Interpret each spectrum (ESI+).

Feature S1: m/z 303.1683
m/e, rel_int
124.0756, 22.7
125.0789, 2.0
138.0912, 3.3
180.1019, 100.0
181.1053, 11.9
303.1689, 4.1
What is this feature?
Tentative composition C17H23N2O3+. Observed at 3.0 min.
Fragment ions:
  303.1689 C17H23N2O3+ (precursor)
  180.1019 C10H14NO2+
  124.0756 C7H10NO+

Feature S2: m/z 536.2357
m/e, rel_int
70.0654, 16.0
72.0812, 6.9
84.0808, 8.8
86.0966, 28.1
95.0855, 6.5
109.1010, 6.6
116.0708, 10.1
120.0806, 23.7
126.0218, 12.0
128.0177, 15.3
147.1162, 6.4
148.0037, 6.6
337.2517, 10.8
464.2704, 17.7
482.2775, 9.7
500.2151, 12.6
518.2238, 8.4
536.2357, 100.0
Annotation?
Neutral losses: H2O to 518.2238, 2 H2O to 500.2151. Small ions: 147.1162 C11H15+, 120.0806 C8H10N+, 116.0708 C5H10NO2+, 109.1010 C8H13+, 95.0855 C7H11+, 86.0966 C5H12N+, 84.0808 C5H10N+, 72.0812 C4H10N+, 70.0654 C4H8N+. Observed at 3.1 min.

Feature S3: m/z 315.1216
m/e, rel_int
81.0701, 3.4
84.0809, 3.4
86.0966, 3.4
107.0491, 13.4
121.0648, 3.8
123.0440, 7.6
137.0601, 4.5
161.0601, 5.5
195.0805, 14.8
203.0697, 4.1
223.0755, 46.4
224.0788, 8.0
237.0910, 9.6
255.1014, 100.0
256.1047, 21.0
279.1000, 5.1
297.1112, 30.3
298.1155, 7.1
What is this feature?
Ion C18H19O5+, likely [M+H]+ of C18H18O5; structure open. Observed at 2.9 min.
Fragment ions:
  297.1112 C18H17O4+
  279.1000 C18H15O3+
  255.1014 C16H15O3+
  237.0910 C16H13O2+
  223.0755 C15H11O2+
  203.0697 C12H11O3+
  195.0805 C14H11O+
  161.0601 C10H9O2+
  137.0601 C8H9O2+
  123.0440 C7H7O2+
  107.0491 C7H7O+

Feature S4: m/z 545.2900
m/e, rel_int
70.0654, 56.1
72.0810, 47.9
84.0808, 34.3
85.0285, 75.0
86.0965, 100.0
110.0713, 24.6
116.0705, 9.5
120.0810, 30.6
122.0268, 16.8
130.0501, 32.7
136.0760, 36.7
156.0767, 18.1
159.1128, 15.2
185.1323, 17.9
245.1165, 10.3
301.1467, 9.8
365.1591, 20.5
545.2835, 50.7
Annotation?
Small ions: 130.0501 C5H8NO3+, 120.0810 C8H10N+, 116.0705 C5H10NO2+, 86.0965 C5H12N+, 85.0285 C4H5O2+, 84.0808 C5H10N+, 72.0810 C4H10N+, 70.0654 C4H8N+. Observed at 3.0 min.

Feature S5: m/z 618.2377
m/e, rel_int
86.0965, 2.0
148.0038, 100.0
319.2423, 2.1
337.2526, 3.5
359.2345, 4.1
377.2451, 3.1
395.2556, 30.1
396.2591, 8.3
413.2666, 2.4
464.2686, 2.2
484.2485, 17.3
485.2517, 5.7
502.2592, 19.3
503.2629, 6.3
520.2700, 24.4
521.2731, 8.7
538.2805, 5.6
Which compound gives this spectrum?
[M+Na]+ of C26H45NO10S2; a weak lead is 3-Sulfocholyltaurine, CC(CCC(=O)NCCS(=O)(=O)O)C1CCC2C3C(O)CC4CC(OS(=O)(=O)O)CCC4(C)C3CC(O)C12C or something close to it. Likely class: Steroids and steroid derivatives. Observed at 3.1 min.
Structure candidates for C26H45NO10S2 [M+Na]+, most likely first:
  3-Sulfocholyltaurine, CC(CCC(=O)NCCS(=O)(=O)O)C1CCC2C3C(O)CC4CC(OS(=O)(=O)O)CCC4(C)C3CC(O)C12C (0.14)
  CC(CCC(=O)NCCS(=O)(=O)O)C1CCC2C3C(OS(=O)(=O)O)CC4CC(O)CCC4(C)C3CC(O)C12C (0.09)
  CC(CCC(=O)NCCS(=O)(=O)O)C1CCC2C3C(OS(=O)(=O)O)C(O)C4CC(O)CCC4(C)C3CCC12C (0.07)
  not listed (0.70)
Fragment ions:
  538.2805 C26H45NNaO7S+
  520.2700 C26H43NNaO6S+

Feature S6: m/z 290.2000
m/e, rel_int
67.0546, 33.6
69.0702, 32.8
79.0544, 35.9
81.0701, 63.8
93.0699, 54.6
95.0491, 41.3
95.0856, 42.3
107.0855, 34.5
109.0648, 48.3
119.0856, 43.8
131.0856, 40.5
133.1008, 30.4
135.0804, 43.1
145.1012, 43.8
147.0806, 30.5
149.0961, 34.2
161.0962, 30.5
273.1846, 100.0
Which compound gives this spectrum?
Small ions: 95.0856 C7H11+, 81.0701 C6H9+, 79.0544 C6H7+, 69.0702 C5H9+, 67.0546 C5H7+. Observed at 3.0 min.

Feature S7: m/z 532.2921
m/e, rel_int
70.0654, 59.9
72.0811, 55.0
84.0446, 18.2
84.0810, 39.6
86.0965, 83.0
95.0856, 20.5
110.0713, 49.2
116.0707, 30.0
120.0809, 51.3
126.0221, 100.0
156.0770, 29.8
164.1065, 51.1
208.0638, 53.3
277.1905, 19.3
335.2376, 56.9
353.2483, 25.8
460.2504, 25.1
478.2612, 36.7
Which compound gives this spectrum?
Ion C26H46NO8S+, likely [M+H]+ of C26H45NO8S; structure open. Likely class: Steroids and steroid derivatives. Observed at 2.9 min.
Structure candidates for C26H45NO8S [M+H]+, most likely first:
  CC(CCC(=O)NCCS(=O)(=O)O)C1CCC2C3C(O)CC4C(O)C(O)CCC4(C)C3CC(O)C12C (0.06)
  CC(CCC(=O)NCCS(=O)(=O)O)C1C(O)CC2C3C(O)C(O)C4CC(O)CCC4(C)C3CCC21C (in silico) (0.05)
  CC(CCC(=O)NCCS(=O)(=O)O)C1CCC2(O)C3C(O)CC4CC(O)CC(O)C4(C)C3CCC12C (0.03)
  not listed (0.86)
Fragment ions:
  478.2612 C26H40NO5S+
  460.2504 C26H38NO4S+
  335.2376 C24H31O+
  208.0638 C7H14NO4S+
  164.1065 C10H14NO+
  126.0221 C2H8NO3S+
  120.0809 C8H10N+
  116.0707 C5H10NO2+
  95.0856 C7H11+
  86.0965 C5H12N+
  84.0810 C5H10N+
  84.0446 C4H6NO+
  72.0811 C4H10N+
  70.0654 C4H8N+

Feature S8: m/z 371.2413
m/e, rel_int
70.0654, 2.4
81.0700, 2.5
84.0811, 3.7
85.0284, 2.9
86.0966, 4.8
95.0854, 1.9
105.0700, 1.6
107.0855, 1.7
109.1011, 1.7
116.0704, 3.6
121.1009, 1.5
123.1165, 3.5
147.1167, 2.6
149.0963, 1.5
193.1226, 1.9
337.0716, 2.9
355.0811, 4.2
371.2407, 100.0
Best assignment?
Small ions: 147.1167 C11H15+, 123.1165 C9H15+, 116.0704 C5H10NO2+, 109.1011 C8H13+, 107.0855 C8H11+, 105.0700 C8H9+, 95.0854 C7H11+, 86.0966 C5H12N+, 85.0284 C4H5O2+, 84.0811 C5H10N+, 81.0700 C6H9+, 70.0654 C4H8N+. Observed at 2.9 min.

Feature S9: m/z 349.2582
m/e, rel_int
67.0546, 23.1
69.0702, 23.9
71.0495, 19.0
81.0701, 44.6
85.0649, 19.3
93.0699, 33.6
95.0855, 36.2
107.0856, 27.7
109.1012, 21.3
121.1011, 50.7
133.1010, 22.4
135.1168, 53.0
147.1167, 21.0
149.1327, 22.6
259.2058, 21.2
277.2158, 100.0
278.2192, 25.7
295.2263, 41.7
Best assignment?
Neutral losses: 3 H2O to 295.2263. Small ions: 149.1327 C11H17+, 147.1167 C11H15+, 135.1168 C10H15+, 133.1010 C10H13+, 109.1012 C8H13+, 107.0856 C8H11+, 95.0855 C7H11+, 93.0699 C7H9+, 81.0701 C6H9+, 69.0702 C5H9+, 67.0546 C5H7+. Observed at 2.9 min.

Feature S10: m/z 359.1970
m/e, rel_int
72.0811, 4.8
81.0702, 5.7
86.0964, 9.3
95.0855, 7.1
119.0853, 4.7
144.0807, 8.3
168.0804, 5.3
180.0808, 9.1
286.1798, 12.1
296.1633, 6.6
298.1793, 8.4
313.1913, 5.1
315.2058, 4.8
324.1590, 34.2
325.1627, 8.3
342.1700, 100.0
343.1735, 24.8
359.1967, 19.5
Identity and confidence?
Ion C20H27N2O4+, likely [M+H]+ of C20H26N2O4; structure open. Observed at 3.0 min.
Structure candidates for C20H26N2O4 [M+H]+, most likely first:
  O=C(O)CCCCCCCC1NC(C(=O)O)Cc2c1[nH]c1ccccc21 (in silico) (0.17)
  not listed (0.83)
Fragment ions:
  359.1967 C20H27N2O4+ (precursor)
  342.1700 C20H24NO4+
  324.1590 C20H22NO3+
  315.2058 C19H27N2O2+
  313.1913 C19H25N2O2+
  298.1793 C19H24NO2+
  296.1633 C19H22NO2+
  286.1798 C18H24NO2+
  180.0808 C13H10N+
  168.0804 C12H10N+
  144.0807 C10H10N+
  119.0853 C9H11+
  95.0855 C7H11+
  86.0964 C5H12N+
  81.0702 C6H9+
  72.0811 C4H10N+

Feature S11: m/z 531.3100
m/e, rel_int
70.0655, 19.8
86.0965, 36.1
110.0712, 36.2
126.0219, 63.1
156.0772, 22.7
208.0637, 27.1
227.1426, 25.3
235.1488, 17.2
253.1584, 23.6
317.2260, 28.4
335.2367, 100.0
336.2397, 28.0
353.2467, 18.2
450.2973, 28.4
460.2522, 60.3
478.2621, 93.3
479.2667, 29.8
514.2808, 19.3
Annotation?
[M+NH4]+ of C26H43NO7S; a weak lead is 7-oxo-taurodeoxycholate, CC(CCC(=O)NCCS(=O)(=O)O)C1CCC2C3C(=O)CC4CC(O)CCC4(C)C3CC(O)C12C or something close to it. Likely class: Steroids and steroid derivatives. Observed at 3.0 min.
Structure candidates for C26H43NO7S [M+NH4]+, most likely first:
  7-oxo-taurodeoxycholate, CC(CCC(=O)NCCS(=O)(=O)O)C1CCC2C3C(=O)CC4CC(O)CCC4(C)C3CC(O)C12C (0.39)
  not listed (0.61)
Fragment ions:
  514.2808 C26H44NO7S+
  478.2621 C26H40NO5S+
  460.2522 C26H38NO4S+
  450.2973 C26H42O6+•
  227.1426 C16H19O+
  208.0637 C7H14NO4S+
  126.0219 C2H8NO3S+
  86.0965 C5H12N+
  70.0655 C4H8N+

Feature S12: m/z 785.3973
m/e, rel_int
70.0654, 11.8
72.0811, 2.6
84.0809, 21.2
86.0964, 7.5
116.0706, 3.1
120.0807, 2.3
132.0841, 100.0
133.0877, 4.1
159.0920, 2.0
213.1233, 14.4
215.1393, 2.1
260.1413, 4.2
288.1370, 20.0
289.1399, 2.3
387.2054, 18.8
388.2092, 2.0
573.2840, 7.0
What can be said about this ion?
Ion C38H57N8O8S+, likely [M+H]+ of C38H56N8O8S; structure open. Observed at 3.0 min.
Structure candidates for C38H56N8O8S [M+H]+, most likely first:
  CSCCC(C(=O)NC(CCC(N)=O)C(=O)NC(C(=O)NC(Cc1c[nH]c2ccccc12)C(=O)N1CCCC1C(=O)N1CCCC1C(=O)O)C(C)C)N(C)C (in silico) (0.10)
  not listed (0.90)
Fragment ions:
  132.0841 C6H14NS+
  86.0964 C5H12N+
  84.0809 C5H10N+
  70.0654 C4H8N+

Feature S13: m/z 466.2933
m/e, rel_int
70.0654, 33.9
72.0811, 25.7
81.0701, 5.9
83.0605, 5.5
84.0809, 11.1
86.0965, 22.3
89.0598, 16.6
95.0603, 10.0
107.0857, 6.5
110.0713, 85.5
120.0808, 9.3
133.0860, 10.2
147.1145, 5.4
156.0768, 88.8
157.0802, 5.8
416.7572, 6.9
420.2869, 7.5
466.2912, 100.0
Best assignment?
Tentative composition C24H40N3O6+. Observed at 2.9 min.
Fragment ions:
  466.2912 C24H40N3O6+ (precursor)
  420.2869 C23H38N3O4+
  156.0768 C6H10N3O2+
  120.0808 C8H10N+
  110.0713 C5H8N3+
  107.0857 C8H11+
  95.0603 C5H7N2+
  86.0965 C5H12N+
  84.0809 C5H10N+
  83.0605 C4H7N2+
  81.0701 C6H9+
  72.0811 C4H10N+
  70.0654 C4H8N+

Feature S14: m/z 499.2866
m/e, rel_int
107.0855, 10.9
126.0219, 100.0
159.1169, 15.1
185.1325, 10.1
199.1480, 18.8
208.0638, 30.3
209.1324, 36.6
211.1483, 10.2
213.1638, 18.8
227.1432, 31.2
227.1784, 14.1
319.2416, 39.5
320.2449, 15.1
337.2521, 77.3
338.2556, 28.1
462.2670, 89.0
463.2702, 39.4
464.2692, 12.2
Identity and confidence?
Small ions: 159.1169 C12H15+, 107.0855 C8H11+. Observed at 3.1 min.

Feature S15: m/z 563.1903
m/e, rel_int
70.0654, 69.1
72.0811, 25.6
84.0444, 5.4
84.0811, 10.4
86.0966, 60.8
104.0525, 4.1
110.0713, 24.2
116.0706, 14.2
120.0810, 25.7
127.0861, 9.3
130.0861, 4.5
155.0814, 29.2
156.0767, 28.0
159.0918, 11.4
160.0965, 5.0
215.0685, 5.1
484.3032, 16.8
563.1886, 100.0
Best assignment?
Ion C27H32KN4O7+, likely [M+K]+ of C27H32N4O7; structure open. Observed at 2.9 min.
Fragment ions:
  563.1886 C27H32KN4O7+ (precursor)
  159.0918 C10H11N2+
  156.0767 C6H10N3O2+
  155.0814 C7H11N2O2+
  130.0861 C6H12NO2+
  127.0861 C6H11N2O+
  120.0810 C8H10N+
  116.0706 C5H10NO2+
  110.0713 C5H8N3+
  86.0966 C5H12N+
  84.0811 C5H10N+
  84.0444 C4H6NO+
  72.0811 C4H10N+
  70.0654 C4H8N+

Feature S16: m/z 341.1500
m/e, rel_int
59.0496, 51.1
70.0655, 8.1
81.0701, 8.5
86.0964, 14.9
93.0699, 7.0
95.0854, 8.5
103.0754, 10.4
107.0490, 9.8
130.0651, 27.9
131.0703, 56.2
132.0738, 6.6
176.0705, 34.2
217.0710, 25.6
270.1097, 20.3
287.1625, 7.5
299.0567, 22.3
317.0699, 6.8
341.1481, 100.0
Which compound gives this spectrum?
Small ions: 130.0651 C9H8N+, 95.0854 C7H11+, 93.0699 C7H9+, 86.0964 C5H12N+, 81.0701 C6H9+, 70.0655 C4H8N+, 59.0496 C3H7O+. Observed at 3.0 min.

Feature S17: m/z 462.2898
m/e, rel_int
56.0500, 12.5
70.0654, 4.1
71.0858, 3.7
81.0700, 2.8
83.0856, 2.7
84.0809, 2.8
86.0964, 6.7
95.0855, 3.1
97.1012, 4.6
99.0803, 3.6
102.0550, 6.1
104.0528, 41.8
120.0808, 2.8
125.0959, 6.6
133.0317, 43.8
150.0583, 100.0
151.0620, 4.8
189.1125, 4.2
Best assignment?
Tentative composition C23H44NO6S+. Observed at 2.9 min.
Fragment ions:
  189.1125 C9H17O4+
  150.0583 C5H12NO2S+
  133.0317 C5H9O2S+
  125.0959 C8H13O+
  104.0528 C4H10NS+
  102.0550 C4H8NO2+
  97.1012 C7H13+
  86.0964 C5H12N+
  70.0654 C4H8N+
  56.0500 C3H6N+

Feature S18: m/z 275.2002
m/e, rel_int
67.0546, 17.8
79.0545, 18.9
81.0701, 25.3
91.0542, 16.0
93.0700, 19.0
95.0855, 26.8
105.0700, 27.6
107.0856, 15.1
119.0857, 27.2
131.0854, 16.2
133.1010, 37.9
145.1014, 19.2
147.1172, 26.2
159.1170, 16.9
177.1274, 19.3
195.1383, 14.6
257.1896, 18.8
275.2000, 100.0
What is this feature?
Neutral losses: H2O to 257.1896. Small ions: 159.1170 C12H15+, 147.1172 C11H15+, 145.1014 C11H13+, 133.1010 C10H13+, 131.0854 C10H11+, 119.0857 C9H11+, 107.0856 C8H11+, 105.0700 C8H9+, 95.0855 C7H11+, 93.0700 C7H9+, 91.0542 C7H7+, 81.0701 C6H9+, 79.0545 C6H7+, 67.0546 C5H7+. Observed at 3.0 min.

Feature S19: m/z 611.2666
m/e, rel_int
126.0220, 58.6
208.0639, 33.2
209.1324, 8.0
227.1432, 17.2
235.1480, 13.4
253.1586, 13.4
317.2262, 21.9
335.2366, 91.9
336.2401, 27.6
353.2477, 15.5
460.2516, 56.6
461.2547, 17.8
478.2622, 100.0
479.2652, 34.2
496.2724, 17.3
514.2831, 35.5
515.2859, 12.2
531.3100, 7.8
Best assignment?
Ion C26H47N2O10S2+, likely [M+NH4]+ of C26H43NO10S2; structure open. Likely class: Steroids and steroid derivatives. Observed at 3.0 min.
Fragment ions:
  531.3100 C26H47N2O7S+
  514.2831 C26H44NO7S+
  460.2516 C22H38NO9+
  227.1432 C16H19O+
  208.0639 C7H14NO4S+
  126.0220 C2H8NO3S+

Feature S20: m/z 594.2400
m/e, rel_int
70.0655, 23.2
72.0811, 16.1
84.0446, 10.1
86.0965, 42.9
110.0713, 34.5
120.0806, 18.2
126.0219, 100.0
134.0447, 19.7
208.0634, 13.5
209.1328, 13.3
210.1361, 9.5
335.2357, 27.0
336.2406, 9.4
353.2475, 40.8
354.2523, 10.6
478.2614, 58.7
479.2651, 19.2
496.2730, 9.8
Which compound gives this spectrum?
Ion C26H44NO10S2+, likely [M+H]+ of C26H43NO10S2; structure open. Likely class: Steroids and steroid derivatives. This scan alone may not settle the call. Observed at 3.0 min.
Fragment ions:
  496.2730 C26H42NO6S+
  478.2614 C22H40NO10+
  353.2475 C24H33O2+
  335.2357 C24H31O+
  209.1328 C16H17+
  208.0634 C7H14NO4S+
  134.0447 C4H8NO4+
  126.0219 C2H8NO3S+
  120.0806 C8H10N+
  86.0965 C5H12N+
  84.0446 C4H6NO+
  72.0811 C4H10N+
  70.0655 C4H8N+

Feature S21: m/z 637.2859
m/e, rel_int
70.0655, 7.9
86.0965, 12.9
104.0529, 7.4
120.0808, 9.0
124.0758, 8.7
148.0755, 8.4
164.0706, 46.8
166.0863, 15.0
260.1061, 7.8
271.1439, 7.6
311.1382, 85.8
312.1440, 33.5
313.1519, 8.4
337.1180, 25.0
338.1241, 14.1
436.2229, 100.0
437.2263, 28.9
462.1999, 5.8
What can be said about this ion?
Ion C33H41N4O9+, likely [M+H]+ of C33H40N4O9; structure open. Observed at 2.9 min.
Fragment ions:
  436.2229 C25H30N3O4+
  338.1241 C16H20NO7+
  337.1180 C19H17N2O4+
  311.1382 C18H19N2O3+
  271.1439 C16H19N2O2+
  260.1061 C18H14NO+
  166.0863 C9H12NO2+
  164.0706 C9H10NO2+
  148.0755 C9H10NO+
  124.0758 C7H10NO+
  120.0808 C8H10N+
  86.0965 C5H12N+
  70.0655 C4H8N+

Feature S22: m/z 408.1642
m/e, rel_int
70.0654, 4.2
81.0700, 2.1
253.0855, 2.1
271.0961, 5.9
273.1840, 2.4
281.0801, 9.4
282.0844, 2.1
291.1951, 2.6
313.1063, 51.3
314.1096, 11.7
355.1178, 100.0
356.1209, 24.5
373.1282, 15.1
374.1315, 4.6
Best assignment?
Tentatively COc1cc(CCC(=O)O)cc(-c2cc(CCC(=O)O)cc(OC)c2O)c1O (C20H22O8, [M+NH4]+). Likely class: Phenylpropanoic acids. Observed at 3.0 min.
Structure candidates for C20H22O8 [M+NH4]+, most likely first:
  COc1cc(CCC(=O)O)cc(-c2cc(CCC(=O)O)cc(OC)c2O)c1O (0.63)
  not listed (0.37)
Fragment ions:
  373.1282 C20H21O7+
  355.1178 C20H19O6+
  313.1063 C18H17O5+
  281.0801 C17H13O4+
  271.0961 C16H15O4+

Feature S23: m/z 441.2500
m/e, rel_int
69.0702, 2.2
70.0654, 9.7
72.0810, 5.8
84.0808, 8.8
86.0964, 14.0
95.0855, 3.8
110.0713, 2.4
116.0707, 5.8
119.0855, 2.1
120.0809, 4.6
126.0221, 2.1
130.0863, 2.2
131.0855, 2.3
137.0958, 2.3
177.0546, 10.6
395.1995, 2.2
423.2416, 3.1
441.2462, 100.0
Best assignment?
Formula candidates: C24H33N4O4+, score 0.26. Neutral losses: H2O to 423.2416. Small ions: 131.0855 C10H11+, 120.0809 C8H10N+, 119.0855 C9H11+, 116.0707 C5H10NO2+, 95.0855 C7H11+, 86.0964 C5H12N+, 84.0808 C5H10N+, 72.0810 C4H10N+, 70.0654 C4H8N+, 69.0702 C5H9+. Observed at 3.0 min.

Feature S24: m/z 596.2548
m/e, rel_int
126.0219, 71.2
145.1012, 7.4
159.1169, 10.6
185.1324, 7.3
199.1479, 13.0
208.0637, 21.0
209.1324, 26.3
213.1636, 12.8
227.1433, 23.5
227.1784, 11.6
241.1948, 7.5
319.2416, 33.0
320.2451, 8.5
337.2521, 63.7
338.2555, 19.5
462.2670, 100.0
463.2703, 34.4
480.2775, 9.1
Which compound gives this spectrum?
[M+H]+ of C26H45NO10S2; a weak lead is 3-Sulfocholyltaurine, CC(CCC(=O)NCCS(=O)(=O)O)C1CCC2C3C(O)CC4CC(OS(=O)(=O)O)CCC4(C)C3CC(O)C12C or something close to it. Likely class: Steroids and steroid derivatives. Observed at 3.1 min.
Structure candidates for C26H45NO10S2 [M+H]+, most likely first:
  3-Sulfocholyltaurine, CC(CCC(=O)NCCS(=O)(=O)O)C1CCC2C3C(O)CC4CC(OS(=O)(=O)O)CCC4(C)C3CC(O)C12C (0.40)
  CC(CCC(=O)NCCS(=O)(=O)O)C1CCC2C3C(OS(=O)(=O)O)CC4CC(O)CCC4(C)C3CC(O)C12C (0.13)
  CC(CCC(=O)NCCS(=O)(=O)O)C1CCC2C3C(OS(=O)(=O)O)C(O)C4CC(O)CCC4(C)C3CCC12C (0.06)
  not listed (0.41)
Fragment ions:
  480.2775 C22H42NO10+
  462.2670 C22H40NO9+
  337.2521 C24H33O+
  319.2416 C24H31+
  241.1948 C18H25+
  227.1784 C17H23+
  227.1433 C16H19O+
  213.1636 C16H21+
  209.1324 C16H17+
  208.0637 C7H14NO4S+
  199.1479 C15H19+
  185.1324 C14H17+
  159.1169 C12H15+
  145.1012 C11H13+
  126.0219 C2H8NO3S+

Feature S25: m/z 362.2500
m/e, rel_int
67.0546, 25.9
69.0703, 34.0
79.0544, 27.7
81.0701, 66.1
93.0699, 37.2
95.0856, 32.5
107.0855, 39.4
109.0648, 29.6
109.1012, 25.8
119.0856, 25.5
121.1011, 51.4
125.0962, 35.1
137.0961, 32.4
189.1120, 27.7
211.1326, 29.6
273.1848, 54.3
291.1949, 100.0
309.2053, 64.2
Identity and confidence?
Small ions: 119.0856 C9H11+, 109.1012 C8H13+, 107.0855 C8H11+, 95.0856 C7H11+, 93.0699 C7H9+, 81.0701 C6H9+, 79.0544 C6H7+, 69.0703 C5H9+, 67.0546 C5H7+. Observed at 3.1 min.

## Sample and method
Sample origin: Mus musculus
Mass spectrometer: Q Exactive
Preparation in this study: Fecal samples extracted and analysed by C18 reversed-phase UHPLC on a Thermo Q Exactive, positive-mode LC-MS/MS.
Time: day 4 of sleep disruption
Strain: C57BL/6N
Material: feces
Latitude and longitude as deposited: 42.06 N, 87.67 W
Medium: regular chow diet
Method: C18 RP UHPLC, Q Exactive, positive mode
Treatment: control (no sleep disruption)
Dataset: ONR MouseStudy
